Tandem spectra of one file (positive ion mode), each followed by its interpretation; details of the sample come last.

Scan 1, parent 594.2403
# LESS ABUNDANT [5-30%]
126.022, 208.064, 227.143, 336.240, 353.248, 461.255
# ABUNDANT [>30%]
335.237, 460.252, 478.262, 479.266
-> Ion C26H44NO10S2+, likely [M+H]+ of C26H43NO10S2; structure open. Eluted at 3.8 min.

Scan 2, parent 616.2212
# ABUNDANT [>30%]
148.004, 337.252 [C24H33O+], 395.256 [C24H36NaO3+], 462.267, 463.271, 484.248, 502.259 [C25H42O8S+•], 520.269 [C26H43NNaO6S+ (loss of O4S)], 536.236, 540.007
-> Ion C26H43NNaO10S2+, likely [M+Na]+ of C26H43NO10S2; structure open. Likely class: Steroids and steroid derivatives. This scan alone may not settle the call. Eluted at 3.8 min.

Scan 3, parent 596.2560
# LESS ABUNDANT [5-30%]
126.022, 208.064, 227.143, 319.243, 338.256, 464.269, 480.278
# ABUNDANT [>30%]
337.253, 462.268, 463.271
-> Composition C26H46NO10S2+; not identified further. Eluted at 3.9 min.

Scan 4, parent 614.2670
# LESS ABUNDANT [5-30%]
395.256, 480.276
# ABUNDANT [>30%]
148.004, 337.253 [C24H33O+], 462.268 [C22H40NO9+ (loss of C4H8O2S2)], 463.272, 484.249 [C25H40O7S+•], 502.260 [C25H42O8S+•], 520.270 [C25H44O9S+•], 536.235 [C24H42NO8S2+ (loss of C2H6O3)]
-> Tentative composition C26H48NO11S2+. This ion alone may not settle the call. Eluted at 3.9 min.

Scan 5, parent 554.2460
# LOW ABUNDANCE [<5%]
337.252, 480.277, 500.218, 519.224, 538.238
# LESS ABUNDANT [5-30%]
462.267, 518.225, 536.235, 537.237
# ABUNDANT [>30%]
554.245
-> Precursor loses H2O to 536.235, 2 H2O to 518.225. Formula: undetermined. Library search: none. Eluted at 3.9 min.

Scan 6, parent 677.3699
# LESS ABUNDANT [5-30%]
120.081 [C8H10N+], 297.127, 303.166 [C12H23N4O5+], 452.204, 453.199
# ABUNDANT [>30%]
155.080, 302.151, 451.201 [C21H31N4O5S+], 536.237, 554.243 [C30H38N2O6S+•]
-> Ion C33H53N6O7S+, likely [M+H]+ of C33H52N6O7S; structure open. Likely class: Polypeptides. Eluted at 4.0 min.

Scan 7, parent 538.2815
# LESS ABUNDANT [5-30%]
395.260 [C21H40NaO3S+ (loss of C5H5NO4)], 484.251, 503.266, 518.223, 520.267, 521.275, 536.238, 538.283 [precursor]
# ABUNDANT [>30%]
148.004 [C2H7NNaO3S+], 502.259
-> Ion C26H45NNaO7S+, likely [M+Na]+ of C26H45NO7S; structure open. Likely class: Steroids and steroid derivatives. Eluted at 4.0 min.
Candidates for C26H45NO7S [M+Na]+, with the chance of each: taurohyocholic acid, CC(CCC(=O)NCCS(=O)(=O)O)C1CCC2C3C(O)C(O)C4CC(O)CCC4(C)C3CCC12C, p=30%; CC(CCC(=O)NCCS(=O)(=O)O)C1CCC2C3C(O)CC4CC(O)CCC4(C)C3C(O)CC12C, p=4%; CC(CCC(=O)NCCS(=O)(=O)O)C1CCC2C3CC(O)C4CC(O)CCC4(C)C3CC(O)C12C, p=4%; not listed, p=62%

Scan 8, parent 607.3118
# LESS ABUNDANT [5-30%]
120.083, 358.153 [C19H22N2O5+•], 360.160 [C23H22NO3+], 465.228 [C28H33O6+ (loss of C5H10N4O)], 466.227, 482.229 [C26H32N3O6+ (loss of C7H11NO)], 483.234, 534.196, 554.251
# ABUNDANT [>30%]
359.161 [C19H23N2O5+]
-> Ion C33H43N4O7+, likely [M+H]+ of C33H42N4O7; structure open. Likely class: Tetrapyrroles and derivatives. Eluted at 4.0 min.

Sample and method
Species: Mus musculus
Mass spectrometer: impact
This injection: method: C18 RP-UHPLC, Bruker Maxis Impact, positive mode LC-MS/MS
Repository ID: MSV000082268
